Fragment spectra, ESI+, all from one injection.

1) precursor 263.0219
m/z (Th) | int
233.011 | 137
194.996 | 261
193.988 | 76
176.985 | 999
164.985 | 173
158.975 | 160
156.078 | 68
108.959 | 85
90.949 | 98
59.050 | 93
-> Likely iron adduct ion: FeC9H14NO3Na+. Confidence 0.81. tR 2.3 min.

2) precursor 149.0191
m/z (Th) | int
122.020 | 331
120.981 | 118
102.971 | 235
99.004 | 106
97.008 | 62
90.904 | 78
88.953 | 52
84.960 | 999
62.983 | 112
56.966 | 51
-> Likely inorganic or metal-containing ion. Confidence 0.80. tR 2.3 min.

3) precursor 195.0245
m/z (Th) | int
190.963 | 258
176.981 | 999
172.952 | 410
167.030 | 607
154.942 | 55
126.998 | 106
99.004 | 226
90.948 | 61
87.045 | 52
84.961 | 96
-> Mass differences fit CO to 167.030. tR 2.4 min.

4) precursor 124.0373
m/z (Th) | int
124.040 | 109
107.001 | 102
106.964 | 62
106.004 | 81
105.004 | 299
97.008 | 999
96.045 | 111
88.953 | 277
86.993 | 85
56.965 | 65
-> Best ion formula, uncertain: C6H6NO2+. Some main peaks are unassigned, so the spectrum may be mixed. tR 2.4 min.

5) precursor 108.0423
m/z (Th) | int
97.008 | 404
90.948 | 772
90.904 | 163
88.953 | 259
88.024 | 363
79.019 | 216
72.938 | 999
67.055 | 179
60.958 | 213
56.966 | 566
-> Not annotated. tR 2.4 min.

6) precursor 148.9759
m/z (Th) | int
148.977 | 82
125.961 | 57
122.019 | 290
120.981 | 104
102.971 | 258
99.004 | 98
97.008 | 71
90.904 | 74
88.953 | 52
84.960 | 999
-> Likely inorganic or metal-containing ion. Confidence 0.80. tR 2.4 min.

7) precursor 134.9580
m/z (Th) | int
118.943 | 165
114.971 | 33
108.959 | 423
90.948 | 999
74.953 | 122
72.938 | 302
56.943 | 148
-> Likely inorganic or metal-containing ion. Confidence 0.80. tR 2.4 min.

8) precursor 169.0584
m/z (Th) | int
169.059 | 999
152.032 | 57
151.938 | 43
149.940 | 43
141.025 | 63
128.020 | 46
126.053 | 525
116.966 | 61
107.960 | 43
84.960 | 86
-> [M+Na]+ of C5H10N2O3, probably beta-Ureidoisobutyric acid, CC(CNC(N)=O)C(=O)O. This ion alone may not settle the call. Confidence 0.77. tR 2.4 min.
Peak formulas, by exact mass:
  169.059 = precursor
  152.032 = C5H7NNaO3+ (NH3 lost)
  126.053 = C4H9NNaO2+ (HNCO lost)

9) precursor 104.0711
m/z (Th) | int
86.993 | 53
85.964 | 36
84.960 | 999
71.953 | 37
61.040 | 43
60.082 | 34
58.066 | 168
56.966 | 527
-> Best ion formula, uncertain: C4H10NO2+. May be an in-source fragment. Some main peaks are unassigned, so the spectrum may be mixed. tR 2.4 min.

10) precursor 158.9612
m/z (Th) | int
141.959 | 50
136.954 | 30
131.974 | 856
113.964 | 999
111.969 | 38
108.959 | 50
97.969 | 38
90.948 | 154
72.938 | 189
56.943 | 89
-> Likely inorganic or metal-containing ion. Confidence 0.80. tR 2.4 min.

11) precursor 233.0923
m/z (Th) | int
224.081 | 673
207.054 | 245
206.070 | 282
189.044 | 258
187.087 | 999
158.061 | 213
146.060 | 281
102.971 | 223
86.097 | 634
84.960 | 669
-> C12H13N2O3+; most likely C12H12N2O3 as [M+H]+. No structure assigned. tR 2.4 min.

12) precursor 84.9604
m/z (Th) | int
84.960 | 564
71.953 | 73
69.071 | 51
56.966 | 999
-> Mass differences fit CO to 56.966. tR 2.4 min.

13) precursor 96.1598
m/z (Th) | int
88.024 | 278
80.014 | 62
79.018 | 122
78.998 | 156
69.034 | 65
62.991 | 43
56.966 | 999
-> Not annotated. tR 2.4 min.

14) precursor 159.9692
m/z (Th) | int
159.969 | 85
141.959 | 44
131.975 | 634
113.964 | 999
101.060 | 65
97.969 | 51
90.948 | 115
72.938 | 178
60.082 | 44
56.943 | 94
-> Likely inorganic or metal-containing ion. Confidence 0.80. tR 2.5 min.

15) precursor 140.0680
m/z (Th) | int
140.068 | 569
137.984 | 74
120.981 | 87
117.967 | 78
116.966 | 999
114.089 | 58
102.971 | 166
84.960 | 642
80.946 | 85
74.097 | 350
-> Ion formula C5H11NNaO2+; adduct and structure open. This ion alone may not settle the call. Some main peaks are unassigned, so the spectrum may be mixed. tR 2.5 min.

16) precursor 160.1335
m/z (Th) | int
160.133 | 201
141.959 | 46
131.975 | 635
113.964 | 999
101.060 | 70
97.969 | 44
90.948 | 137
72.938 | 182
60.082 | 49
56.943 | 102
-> Best ion formula, uncertain: C8H18NO2+. Some main peaks are unassigned, so the spectrum may be mixed. tR 2.5 min.

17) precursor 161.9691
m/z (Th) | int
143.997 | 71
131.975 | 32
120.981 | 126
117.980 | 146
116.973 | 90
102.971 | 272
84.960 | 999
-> Likely inorganic or metal-containing ion. Confidence 0.80. tR 2.5 min.

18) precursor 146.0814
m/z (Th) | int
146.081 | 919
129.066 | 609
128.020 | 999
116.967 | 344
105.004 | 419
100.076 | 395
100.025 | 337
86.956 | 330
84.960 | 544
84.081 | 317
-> C6H12NO3+; most likely C6H11NO3 as [M+H]+. No structure assigned. Some main peaks are unassigned, so the spectrum may be mixed. tR 2.5 min.

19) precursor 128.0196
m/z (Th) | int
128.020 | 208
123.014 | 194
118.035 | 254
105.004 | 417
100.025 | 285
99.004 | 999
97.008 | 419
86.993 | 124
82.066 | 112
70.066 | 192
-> Likely magnesium adduct ion: MgC3H6NO3+. Confidence 0.71. tR 2.5 min.

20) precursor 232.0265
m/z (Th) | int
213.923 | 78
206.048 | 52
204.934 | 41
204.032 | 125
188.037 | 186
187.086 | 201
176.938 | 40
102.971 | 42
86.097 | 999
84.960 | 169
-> Mass differences fit CO to 204.032, CO2 to 188.037. tR 2.5 min.

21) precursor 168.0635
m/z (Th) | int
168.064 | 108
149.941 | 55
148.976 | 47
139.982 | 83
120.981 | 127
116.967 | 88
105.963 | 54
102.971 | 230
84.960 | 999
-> Ion formula C6H11NNaO3+; adduct and structure open. This ion alone may not settle the call. Some main peaks are unassigned, so the spectrum may be mixed. tR 2.5 min.

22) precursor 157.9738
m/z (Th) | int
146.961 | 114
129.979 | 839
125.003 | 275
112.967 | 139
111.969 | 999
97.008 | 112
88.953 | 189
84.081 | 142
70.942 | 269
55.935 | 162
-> Likely inorganic or metal-containing ion. Confidence 0.80. tR 2.5 min.

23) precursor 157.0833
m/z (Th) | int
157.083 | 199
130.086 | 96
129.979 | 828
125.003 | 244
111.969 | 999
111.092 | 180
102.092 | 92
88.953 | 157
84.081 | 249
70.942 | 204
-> Low-mass fragments fit 111.092 C6H11N2+, 84.081 C5H10N+. Often a marker: 84.081 (lysine or pipecolate immonium); isomers are possible. tR 2.5 min.

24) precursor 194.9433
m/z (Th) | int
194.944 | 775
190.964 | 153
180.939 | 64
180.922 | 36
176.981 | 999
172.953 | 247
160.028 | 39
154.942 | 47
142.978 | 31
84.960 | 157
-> Likely inorganic or metal-containing ion. Confidence 0.80. tR 2.5 min.

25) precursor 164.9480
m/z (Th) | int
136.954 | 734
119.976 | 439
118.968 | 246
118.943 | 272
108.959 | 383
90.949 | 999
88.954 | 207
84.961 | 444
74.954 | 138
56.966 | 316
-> Likely inorganic or metal-containing ion. Confidence 0.80. tR 2.6 min.

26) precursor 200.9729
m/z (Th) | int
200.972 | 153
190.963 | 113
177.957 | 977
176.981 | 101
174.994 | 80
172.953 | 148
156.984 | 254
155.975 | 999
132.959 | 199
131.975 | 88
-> Likely inorganic or metal-containing ion. Confidence 0.80. tR 2.6 min.

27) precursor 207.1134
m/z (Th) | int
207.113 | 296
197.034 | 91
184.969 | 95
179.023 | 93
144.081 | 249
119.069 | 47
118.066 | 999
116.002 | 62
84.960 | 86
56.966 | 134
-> Best ion formula, uncertain: C11H15N2O2+. Confidence 0.73. tR 2.6 min.
Peak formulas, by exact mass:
  207.113 = precursor
  144.081 = C10H10N+ (CH5NO2 lost)
  118.066 = C8H8N+ (C3H7NO2 lost)

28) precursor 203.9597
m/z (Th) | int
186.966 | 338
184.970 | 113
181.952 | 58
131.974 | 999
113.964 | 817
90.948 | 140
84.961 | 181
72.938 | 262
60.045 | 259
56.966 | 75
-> Likely inorganic or metal-containing ion. Confidence 0.80. tR 2.6 min.

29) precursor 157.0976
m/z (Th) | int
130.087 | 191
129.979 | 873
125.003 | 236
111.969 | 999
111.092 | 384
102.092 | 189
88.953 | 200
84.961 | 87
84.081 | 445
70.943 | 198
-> C7H13N2O2+; most likely C7H12N2O2 as [M+H]+. No structure assigned. Some main peaks are unassigned, so the spectrum may be mixed. tR 2.6 min.

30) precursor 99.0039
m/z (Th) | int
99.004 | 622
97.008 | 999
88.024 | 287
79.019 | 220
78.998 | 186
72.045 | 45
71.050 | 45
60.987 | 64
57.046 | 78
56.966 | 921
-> Mass differences fit HF to 78.998. tR 2.6 min.

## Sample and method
Organism: Equus caballus
Study design: Plasma from Arabian horses with equine metabolic syndrome (obesity, hyperinsulinemia) and matched controls was profiled by untargeted LC-MS to find metabolic markers. Groups are control, EMS and EMS treated.
Method: dd-MS2 acquisition
Material: blood plasma
Health: equine metabolic syndrome (EMS treated group)
Data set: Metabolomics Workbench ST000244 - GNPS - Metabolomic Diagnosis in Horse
